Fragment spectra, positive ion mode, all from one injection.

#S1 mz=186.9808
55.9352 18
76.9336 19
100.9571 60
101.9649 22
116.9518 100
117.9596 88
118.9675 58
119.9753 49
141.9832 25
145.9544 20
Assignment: Likely inorganic or metal-containing ion. (p = 0.80). RT = 8.4 min

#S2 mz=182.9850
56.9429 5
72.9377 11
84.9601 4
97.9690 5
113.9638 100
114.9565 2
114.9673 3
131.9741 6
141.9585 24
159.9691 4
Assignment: Likely inorganic or metal-containing ion. (p = 0.80). RT = 9.3 min

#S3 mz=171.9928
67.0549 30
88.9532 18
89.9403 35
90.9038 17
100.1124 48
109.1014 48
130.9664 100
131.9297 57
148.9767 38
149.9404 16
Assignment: Reads as iron adduct ion (FeC4H8N2O2+). (p = 0.95). RT = 8.6 min

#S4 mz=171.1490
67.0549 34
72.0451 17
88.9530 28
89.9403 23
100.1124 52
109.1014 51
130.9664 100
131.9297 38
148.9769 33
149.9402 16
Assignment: Best ion formula, uncertain: C9H19N2O+. Some main peaks are unassigned, so the spectrum may be mixed. RT = 8.6 min

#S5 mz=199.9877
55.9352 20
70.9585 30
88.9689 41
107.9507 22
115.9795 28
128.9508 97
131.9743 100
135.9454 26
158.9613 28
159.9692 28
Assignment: Likely inorganic or metal-containing ion. (p = 0.80). RT = 8.5 min

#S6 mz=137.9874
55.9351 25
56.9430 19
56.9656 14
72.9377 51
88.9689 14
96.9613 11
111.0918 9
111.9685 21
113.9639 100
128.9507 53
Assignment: Likely inorganic or metal-containing ion. (p = 0.80). RT = 8.7 min

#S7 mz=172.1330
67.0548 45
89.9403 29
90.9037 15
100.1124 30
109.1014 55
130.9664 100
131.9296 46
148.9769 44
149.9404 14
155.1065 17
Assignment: Ion formula C9H18NO2+; adduct and structure open. Some main peaks are unassigned, so the spectrum may be mixed. RT = 8.6 min

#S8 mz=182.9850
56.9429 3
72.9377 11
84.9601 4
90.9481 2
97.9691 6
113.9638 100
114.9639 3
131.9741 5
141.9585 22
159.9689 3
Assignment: Likely inorganic or metal-containing ion. (p = 0.80). RT = 9.0 min

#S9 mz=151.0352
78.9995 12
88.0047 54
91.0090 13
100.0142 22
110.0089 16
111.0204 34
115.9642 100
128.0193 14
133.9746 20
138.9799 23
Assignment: Reads as magnesium adduct ion (MgC5H7N2O2+). This scan alone may not settle the call. (p = 0.77). RT = 8.3 min

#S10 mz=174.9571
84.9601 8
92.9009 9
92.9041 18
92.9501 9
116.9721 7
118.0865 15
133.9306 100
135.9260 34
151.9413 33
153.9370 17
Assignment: Likely inorganic or metal-containing ion. (p = 0.80). RT = 8.4 min

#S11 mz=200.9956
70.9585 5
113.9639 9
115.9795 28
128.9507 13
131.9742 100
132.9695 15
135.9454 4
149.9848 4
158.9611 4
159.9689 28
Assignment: Likely inorganic or metal-containing ion. (p = 0.80). RT = 8.7 min

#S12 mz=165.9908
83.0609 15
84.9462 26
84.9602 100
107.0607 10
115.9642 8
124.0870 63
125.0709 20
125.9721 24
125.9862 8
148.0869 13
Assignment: Likely inorganic or metal-containing ion. This scan alone may not settle the call. (p = 0.78). RT = 8.3 min

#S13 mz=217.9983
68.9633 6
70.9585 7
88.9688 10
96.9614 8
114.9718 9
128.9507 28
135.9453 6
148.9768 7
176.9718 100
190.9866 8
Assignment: Likely inorganic or metal-containing ion. (p = 0.80). RT = 8.7 min

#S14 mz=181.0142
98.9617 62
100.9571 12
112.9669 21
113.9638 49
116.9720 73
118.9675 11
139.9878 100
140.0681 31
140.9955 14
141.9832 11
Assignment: Likely inorganic or metal-containing ion. (p = 0.80). RT = 8.3 min

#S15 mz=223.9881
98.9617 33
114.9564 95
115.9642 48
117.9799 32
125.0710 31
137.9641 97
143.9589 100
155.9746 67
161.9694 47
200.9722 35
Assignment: Likely inorganic or metal-containing ion. (p = 0.80). RT = 8.2 min

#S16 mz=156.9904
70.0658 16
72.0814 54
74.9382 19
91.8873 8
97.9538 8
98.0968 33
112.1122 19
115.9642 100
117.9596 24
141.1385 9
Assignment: Likely inorganic or metal-containing ion. This scan alone may not settle the call. (p = 0.78). RT = 8.3 min

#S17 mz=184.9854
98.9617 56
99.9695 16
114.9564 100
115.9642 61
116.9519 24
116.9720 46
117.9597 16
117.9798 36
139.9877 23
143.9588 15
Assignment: Likely inorganic or metal-containing ion. (p = 0.80). RT = 8.2 min

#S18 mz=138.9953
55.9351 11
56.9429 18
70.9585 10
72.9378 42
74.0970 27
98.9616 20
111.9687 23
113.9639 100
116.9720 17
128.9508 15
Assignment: Likely inorganic or metal-containing ion. (p = 0.80). RT = 8.7 min

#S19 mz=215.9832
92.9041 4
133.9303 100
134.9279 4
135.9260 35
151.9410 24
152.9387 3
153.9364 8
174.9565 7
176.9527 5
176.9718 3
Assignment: Likely inorganic or metal-containing ion. (p = 0.80). RT = 8.4 min

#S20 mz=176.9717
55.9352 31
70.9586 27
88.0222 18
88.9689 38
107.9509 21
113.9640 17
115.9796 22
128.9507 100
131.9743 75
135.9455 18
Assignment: Likely inorganic or metal-containing ion. (p = 0.80). RT = 9.0 min

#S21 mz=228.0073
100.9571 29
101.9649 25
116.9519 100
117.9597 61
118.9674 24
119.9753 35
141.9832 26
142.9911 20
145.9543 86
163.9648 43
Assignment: Likely inorganic or metal-containing ion. (p = 0.80). RT = 8.3 min

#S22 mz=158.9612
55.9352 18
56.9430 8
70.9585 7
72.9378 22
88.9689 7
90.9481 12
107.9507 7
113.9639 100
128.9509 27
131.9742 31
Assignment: Likely inorganic or metal-containing ion. (p = 0.80). RT = 8.6 min

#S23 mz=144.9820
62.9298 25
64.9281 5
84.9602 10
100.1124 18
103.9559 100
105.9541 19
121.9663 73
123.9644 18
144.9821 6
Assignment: Likely inorganic or metal-containing ion. (p = 0.80). RT = 8.6 min

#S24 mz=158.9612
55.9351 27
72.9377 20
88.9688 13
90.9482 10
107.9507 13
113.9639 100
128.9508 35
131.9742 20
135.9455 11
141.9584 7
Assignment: Likely inorganic or metal-containing ion. (p = 0.80). RT = 9.3 min

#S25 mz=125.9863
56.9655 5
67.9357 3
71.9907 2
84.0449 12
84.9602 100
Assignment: Reads as calcium adduct ion (CaC3H4NO2+). (p = 0.65). RT = 8.5 min

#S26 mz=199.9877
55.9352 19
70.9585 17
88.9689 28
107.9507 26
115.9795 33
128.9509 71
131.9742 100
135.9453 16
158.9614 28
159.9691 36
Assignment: Likely inorganic or metal-containing ion. (p = 0.80). RT = 8.9 min

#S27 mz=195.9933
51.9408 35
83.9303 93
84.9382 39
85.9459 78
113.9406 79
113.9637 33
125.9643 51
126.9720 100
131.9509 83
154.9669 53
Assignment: Likely inorganic or metal-containing ion. (p = 0.80). RT = 8.3 min

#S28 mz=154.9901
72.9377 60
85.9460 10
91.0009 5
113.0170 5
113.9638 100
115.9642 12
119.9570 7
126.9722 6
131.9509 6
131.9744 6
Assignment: Likely inorganic or metal-containing ion. (p = 0.80). RT = 8.4 min

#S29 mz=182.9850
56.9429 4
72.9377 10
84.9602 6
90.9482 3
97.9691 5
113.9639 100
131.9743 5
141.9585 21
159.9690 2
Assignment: Likely inorganic or metal-containing ion. (p = 0.80). RT = 9.6 min

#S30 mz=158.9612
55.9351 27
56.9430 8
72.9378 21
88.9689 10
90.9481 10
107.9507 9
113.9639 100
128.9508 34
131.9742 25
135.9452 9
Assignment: Likely inorganic or metal-containing ion. (p = 0.80). RT = 9.0 min

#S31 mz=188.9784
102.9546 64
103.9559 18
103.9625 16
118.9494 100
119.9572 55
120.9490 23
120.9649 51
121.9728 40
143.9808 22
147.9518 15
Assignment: Likely inorganic or metal-containing ion. (p = 0.80). RT = 8.3 min

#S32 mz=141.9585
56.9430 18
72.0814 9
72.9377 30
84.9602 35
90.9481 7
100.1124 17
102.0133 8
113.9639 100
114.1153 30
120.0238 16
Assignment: Likely inorganic or metal-containing ion. (p = 0.80). RT = 9.6 min

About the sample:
Species: Homo sapiens
Acquired on: Q Exactive
Study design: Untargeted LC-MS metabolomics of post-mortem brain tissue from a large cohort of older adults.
Material: brain tissue
Title: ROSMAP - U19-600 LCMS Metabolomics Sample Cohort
Tags: brain
MassIVE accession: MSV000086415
